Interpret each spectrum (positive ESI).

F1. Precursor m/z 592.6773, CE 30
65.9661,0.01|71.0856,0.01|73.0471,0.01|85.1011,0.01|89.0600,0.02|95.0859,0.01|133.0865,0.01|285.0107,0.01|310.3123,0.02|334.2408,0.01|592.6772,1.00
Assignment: Likely siloxane background ion. This scan alone may not settle the call. Observed at 6.8 min.

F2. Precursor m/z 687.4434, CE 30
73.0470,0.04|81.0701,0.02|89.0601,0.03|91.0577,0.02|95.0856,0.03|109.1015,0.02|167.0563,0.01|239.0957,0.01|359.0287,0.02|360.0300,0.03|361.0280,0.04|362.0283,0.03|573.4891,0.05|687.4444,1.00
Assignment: Low-mass fragments fit 109.1015 C8H13+, 95.0856 C7H11+, 89.0601 C4H9O2+, 81.0701 C6H9+. Often a marker: 89.0601 (polyethylene glycol unit); isomers are possible. No confident formula. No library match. Observed at 6.8 min.

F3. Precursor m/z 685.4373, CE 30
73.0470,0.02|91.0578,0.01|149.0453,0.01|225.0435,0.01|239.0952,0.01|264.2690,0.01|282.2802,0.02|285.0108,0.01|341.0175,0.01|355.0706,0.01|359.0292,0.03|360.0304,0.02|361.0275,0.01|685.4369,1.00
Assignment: Likely siloxane background ion. Observed at 6.8 min.

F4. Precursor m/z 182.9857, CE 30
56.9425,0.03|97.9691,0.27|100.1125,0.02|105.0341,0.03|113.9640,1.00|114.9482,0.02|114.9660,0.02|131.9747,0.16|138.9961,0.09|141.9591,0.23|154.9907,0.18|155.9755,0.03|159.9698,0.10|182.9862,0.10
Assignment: Likely inorganic or metal-containing ion. Observed at 6.8 min.

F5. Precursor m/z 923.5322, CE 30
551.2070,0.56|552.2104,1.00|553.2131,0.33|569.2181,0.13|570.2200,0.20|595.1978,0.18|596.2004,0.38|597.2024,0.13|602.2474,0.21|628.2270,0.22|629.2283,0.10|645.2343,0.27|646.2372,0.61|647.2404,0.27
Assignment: Best ion formula, uncertain: C55H72N4NaO7+. Another ion of the same compound would help confirm this. Observed at 6.8 min.

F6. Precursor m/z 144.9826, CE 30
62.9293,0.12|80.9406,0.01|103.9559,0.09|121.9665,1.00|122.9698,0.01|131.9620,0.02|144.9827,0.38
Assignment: Likely inorganic or metal-containing ion. Observed at 6.8 min.

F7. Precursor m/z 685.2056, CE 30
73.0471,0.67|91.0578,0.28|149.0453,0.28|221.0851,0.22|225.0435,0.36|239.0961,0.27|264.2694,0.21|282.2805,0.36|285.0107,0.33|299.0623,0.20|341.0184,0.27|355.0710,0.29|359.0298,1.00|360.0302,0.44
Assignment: Likely siloxane background ion. The spectrum may be mixed. Observed at 6.8 min.

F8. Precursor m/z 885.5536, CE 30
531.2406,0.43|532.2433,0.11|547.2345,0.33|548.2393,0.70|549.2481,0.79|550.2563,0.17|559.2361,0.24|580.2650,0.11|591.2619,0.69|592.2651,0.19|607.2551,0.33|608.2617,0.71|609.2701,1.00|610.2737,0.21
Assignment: Best ion formula, uncertain: C55H73N4O6+. Observed at 6.8 min.

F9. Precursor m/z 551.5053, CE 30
67.0545,0.23 [C5H7+]|71.0858,0.82 [C5H11+]|81.0701,0.47 [C6H9+]|83.0857,0.40 [C6H11+]|85.1014,0.52 [C6H13+]|95.0858,0.72 [C7H11+]|97.1016,0.22 [C7H13+]|109.1015,0.40 [C8H13+]|123.1172,0.19 [C9H15+]|383.1421,0.65|439.2044,1.00|440.2082,0.24|495.2677,0.64|551.5045,0.18 [precursor]
Assignment: Composition C35H67O4+; not identified further. Observed at 6.8 min.

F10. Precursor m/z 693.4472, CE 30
81.0702,0.35 [C6H9+]|83.0855,0.22 [C6H11+]|85.1014,0.20 [C6H13+]|93.0701,0.22 [C7H9+]|95.0859,0.43 [C7H11+]|97.1015,0.12 [C7H13+]|107.0858,0.15 [C8H11+]|109.1013,0.30 [C8H13+]|120.9664,1.00|121.1018,0.20 [C9H13+]|573.4896,0.78|574.4938,0.24|595.4717,0.74 [C37H64NaO4+ (loss of H3PO4)]|596.4729,0.16
Assignment: Composition C37H67NaO8P+; not identified further. Observed at 6.8 min.

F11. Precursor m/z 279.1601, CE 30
57.0700,0.08 [C4H9+]|81.0704,0.01|95.0851,0.01|149.0237,1.00 [C8H5O3+ (loss of C8H18O)]|150.0274,0.06|219.0583,0.01
Assignment: Tentatively Dibutyl phthalate, CCCCOC(=O)c1ccccc1C(=O)OCCCC or a related isomer (C16H22O4, [M+H]+). Observed at 6.8 min.
Structure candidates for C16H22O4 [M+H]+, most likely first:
- Dibutyl phthalate, CCCCOC(=O)c1ccccc1C(=O)OCCCC, p=0.67
- Diisobutyl phthalate, CC(C)COC(=O)c1ccccc1C(=O)OCC(C)C, p=0.08
- none of these, p=0.25

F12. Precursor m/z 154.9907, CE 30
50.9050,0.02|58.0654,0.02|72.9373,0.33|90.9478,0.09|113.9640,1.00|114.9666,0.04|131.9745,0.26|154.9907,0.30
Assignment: Likely inorganic or metal-containing ion. Observed at 6.8 min.

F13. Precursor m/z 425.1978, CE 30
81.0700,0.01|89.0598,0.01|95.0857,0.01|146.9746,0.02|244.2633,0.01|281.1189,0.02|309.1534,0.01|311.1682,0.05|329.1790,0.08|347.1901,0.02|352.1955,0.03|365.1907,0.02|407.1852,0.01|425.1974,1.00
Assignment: Low-mass fragments fit 95.0857 C7H11+, 89.0598 C4H9O2+, 81.0700 C6H9+. No confident formula. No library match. Observed at 6.8 min.

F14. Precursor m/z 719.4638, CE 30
81.0703,0.56 [C6H9+]|83.0856,0.20 [C6H11+]|89.0602,0.26|93.0702,0.20 [C7H9+]|95.0858,0.52 [C7H11+]|109.1014,0.35 [C8H13+]|120.9665,1.00|123.1172,0.19 [C9H15+]|164.0931,0.22|184.0741,0.29 [C9H12O4+•]|599.5049,0.79|600.5057,0.19|621.4874,0.70 [C39H66NaO4+ (loss of H3PO4)]|622.4917,0.19
Assignment: Best ion formula, uncertain: C39H69NaO8P+. Observed at 6.8 min.

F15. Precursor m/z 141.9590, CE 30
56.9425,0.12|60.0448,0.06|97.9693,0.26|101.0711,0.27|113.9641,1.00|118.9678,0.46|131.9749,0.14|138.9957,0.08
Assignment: Likely inorganic or metal-containing ion. Observed at 6.8 min.

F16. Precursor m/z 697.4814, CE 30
81.0701,0.83 [C6H9+]|83.0857,0.29 [C6H11+]|95.0858,0.85 [C7H11+]|107.0858,0.21 [C8H11+]|109.1015,0.55 [C8H13+]|120.9664,0.31|121.1016,0.29 [C9H13+]|123.1171,0.27 [C9H15+]|135.1173,0.25 [C10H15+]|263.2372,0.23 [C18H31O+]|337.2748,0.39 [C21H37O3+]|543.4832,0.23|599.5058,1.00 [C39H67O4+ (loss of H3PO4)]|600.5078,0.32
Assignment: A weak lead: PA 36:4, C39H69O8P, [M+H]+. Observed at 6.8 min.

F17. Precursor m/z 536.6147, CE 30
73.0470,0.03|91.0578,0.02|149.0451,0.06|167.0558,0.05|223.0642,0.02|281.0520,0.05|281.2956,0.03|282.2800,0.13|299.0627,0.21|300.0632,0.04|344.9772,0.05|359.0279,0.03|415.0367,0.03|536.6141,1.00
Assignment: Low-mass fragments fit 149.0451 C5H9O5+. No confident formula. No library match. The spectrum may be mixed. Observed at 6.8 min.

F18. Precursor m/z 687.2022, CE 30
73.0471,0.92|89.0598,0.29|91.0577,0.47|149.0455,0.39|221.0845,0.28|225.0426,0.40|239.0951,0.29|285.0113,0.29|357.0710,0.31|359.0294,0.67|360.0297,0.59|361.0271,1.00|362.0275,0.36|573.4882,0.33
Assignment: Likely siloxane background ion. The spectrum may be mixed. Observed at 6.8 min.

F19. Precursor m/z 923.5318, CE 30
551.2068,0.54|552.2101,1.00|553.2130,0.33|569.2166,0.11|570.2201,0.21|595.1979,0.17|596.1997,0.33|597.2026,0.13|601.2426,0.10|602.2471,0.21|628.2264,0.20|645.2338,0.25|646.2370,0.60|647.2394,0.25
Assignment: Best ion formula, uncertain: C55H72N4NaO7+. Another ion of the same compound would help confirm this. Observed at 6.8 min.

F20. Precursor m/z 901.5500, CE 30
499.2150,0.06 [C32H27N4O2+]|517.2254,0.09 [C32H29N4O3+]|529.2250,0.16|545.2198,1.00 [C33H29N4O4+]|546.2228,0.22|555.2043,0.07|562.2231,0.05|563.2294,0.08 [C33H31N4O5+]|573.2150,0.39 [C34H29N4O5+]|574.2185,0.09|595.2582,0.04|605.2412,0.79 [C35H33N4O6+]|606.2443,0.19|623.2516,0.13 [C35H35N4O7+]
Assignment: C55H73N4O7+; most likely C55H72N4O7 as [M+H]+. No structure assigned. Likely class: Tetrapyrroles and derivatives. Observed at 6.8 min.
Structure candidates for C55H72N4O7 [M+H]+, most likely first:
- C=Cc1c(C)c2cc3nc(c4c5[nH]c(cc6nc(cc1[nH]2)C(C=O)=C6CC)c(C)c5C(=O)C4(O)C(=O)OC)C(CCC(=O)OCC=C(C)CCCC(C)CCCC(C)CCCC(C)C)C3C, p=0.30
- none of these, p=0.70

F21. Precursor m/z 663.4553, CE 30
383.1418,0.06 [C22H24O4P+]|439.2043,0.37 [C26H32O4P+]|440.2076,0.05|495.2668,1.00 [C30H40O4P+ (loss of C12H24)]|496.2705,0.19|551.3300,0.21 [C34H48O4P+ (loss of C8H16)]|552.3332,0.05|607.3923,0.02
Assignment: [M+H]+ of C42H63O4P, probably Tris(2,4-di-tert-butylphenyl)phosphate, CC(C)(C)c1ccc(OP(=O)(Oc2ccc(C(C)(C)C)cc2C(C)(C)C)Oc2ccc(C(C)(C)C)cc2C(C)(C)C)c(C(C)(C)C)c1. Likely class: Organic phosphoric acids and derivatives. Observed at 6.8 min.
Structure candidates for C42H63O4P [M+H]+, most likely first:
- Tris(2,4-di-tert-butylphenyl)phosphate, CC(C)(C)c1ccc(OP(=O)(Oc2ccc(C(C)(C)C)cc2C(C)(C)C)Oc2ccc(C(C)(C)C)cc2C(C)(C)C)c(C(C)(C)C)c1, p=0.83
- none of these, p=0.17

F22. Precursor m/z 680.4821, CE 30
81.0701,0.05 [C6H9+]|89.0600,0.10|95.0859,0.04 [C7H11+]|115.0868,0.07|133.0863,0.03|381.3865,0.02|439.2048,0.15 [C26H32O4P+]|495.2673,1.00 [C30H40O4P+ (loss of C12H27N)]|496.2709,0.20|551.3303,0.66 [C34H48O4P+ (loss of C8H19N)]|551.4401,0.02|552.3321,0.16|607.3944,0.17 [C38H56O4P+ (loss of C4H11N)]|608.3969,0.04
Assignment: Tentatively Tris(2,4-di-tert-butylphenyl)phosphate, CC(C)(C)c1ccc(OP(=O)(Oc2ccc(C(C)(C)C)cc2C(C)(C)C)Oc2ccc(C(C)(C)C)cc2C(C)(C)C)c(C(C)(C)C)c1 (C42H63O4P, [M+NH4]+). Likely class: Organic phosphoric acids and derivatives. Observed at 6.8 min.
Structure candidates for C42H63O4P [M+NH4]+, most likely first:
- Tris(2,4-di-tert-butylphenyl)phosphate, CC(C)(C)c1ccc(OP(=O)(Oc2ccc(C(C)(C)C)cc2C(C)(C)C)Oc2ccc(C(C)(C)C)cc2C(C)(C)C)c(C(C)(C)C)c1, p=0.60
- none of these, p=0.40

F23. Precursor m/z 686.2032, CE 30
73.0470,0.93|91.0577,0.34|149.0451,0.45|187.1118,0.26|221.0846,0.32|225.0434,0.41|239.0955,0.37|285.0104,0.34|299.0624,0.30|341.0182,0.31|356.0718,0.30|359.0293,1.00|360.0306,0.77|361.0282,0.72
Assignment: Likely siloxane background ion. The spectrum may be mixed. Observed at 6.9 min.

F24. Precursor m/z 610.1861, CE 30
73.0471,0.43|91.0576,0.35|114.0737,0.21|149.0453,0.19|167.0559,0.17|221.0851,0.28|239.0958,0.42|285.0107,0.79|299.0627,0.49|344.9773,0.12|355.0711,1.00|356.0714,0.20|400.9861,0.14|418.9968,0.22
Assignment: Low-mass fragments fit 149.0453 C5H9O5+. No confident formula. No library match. Observed at 6.9 min.

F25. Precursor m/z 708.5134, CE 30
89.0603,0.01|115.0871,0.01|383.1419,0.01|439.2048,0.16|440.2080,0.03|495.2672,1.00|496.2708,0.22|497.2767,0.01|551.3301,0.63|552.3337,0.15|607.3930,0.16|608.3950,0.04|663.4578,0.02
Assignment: Ranked ion formulas (unconfirmed): C44H71NO4P+ (64% of fragment height). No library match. Observed at 6.9 min.

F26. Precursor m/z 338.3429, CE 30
57.0701,0.82 [C4H9+]|69.0701,0.85 [C5H9+]|71.0858,0.53 [C5H11+]|81.0701,0.49 [C6H9+]|83.0858,1.00 [C6H11+]|95.0858,0.54 [C7H11+]|97.1015,0.91 [C7H13+]|109.1015,0.36 [C8H13+]|111.1172,0.43 [C8H15+]|114.0916,0.36 [C6H12NO+]|121.1014,0.34 [C9H13+]|135.1173,0.42 [C10H15+]|149.1329,0.30 [C11H17+ (loss of C11H27NO)]|338.3418,0.31 [precursor]
Assignment: C22H44NO+; most likely C22H43NO as [M+H]+. No structure assigned. Observed at 6.9 min.

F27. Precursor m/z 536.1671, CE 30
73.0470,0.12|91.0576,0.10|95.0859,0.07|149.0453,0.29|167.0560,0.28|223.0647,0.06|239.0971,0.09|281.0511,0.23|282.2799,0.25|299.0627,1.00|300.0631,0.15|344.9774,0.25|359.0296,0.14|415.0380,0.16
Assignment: Low-mass fragments fit 149.0453 C5H9O5+, 95.0859 C7H11+. No confident formula. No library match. The spectrum may be mixed. Observed at 6.9 min.

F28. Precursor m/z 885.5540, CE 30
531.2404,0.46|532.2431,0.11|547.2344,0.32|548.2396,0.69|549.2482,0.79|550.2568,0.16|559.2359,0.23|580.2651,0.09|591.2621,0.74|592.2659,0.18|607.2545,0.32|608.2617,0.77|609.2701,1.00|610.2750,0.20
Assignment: Best ion formula, uncertain: C55H73N4O6+. Observed at 6.9 min.

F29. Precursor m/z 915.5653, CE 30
317.2096,0.09|548.2441,0.11 [C35H34NO5+]|549.2512,0.85 [C33H33N4O4+]|550.2545,0.20|577.2462,1.00 [C34H33N4O5+]|578.2494,0.26|593.2772,0.06 [C35H37N4O5+]|608.2649,0.46|609.2719,0.81 [C35H37N4O6+]|610.2756,0.16|635.4669,0.14|636.2603,0.22 [C36H36N4O7+•]|637.2671,0.78 [C36H37N4O7+]|638.2707,0.19
Assignment: Best ion formula, uncertain: C56H75N4O7+. Observed at 6.9 min.

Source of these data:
Mass spectrometer: Thermo Orbitrap Exploris 120
Sample: group: thermophile; strain: isolate FR1; material: sterilized milk culture; treatment: thermophilic isolate inoculated, 55 C for 48 hours; method: positive ion mode; chromatography: Reversed phase; ACQUITY UPLC HSS T3 (150 x 2.1mm,1.8um)
Study: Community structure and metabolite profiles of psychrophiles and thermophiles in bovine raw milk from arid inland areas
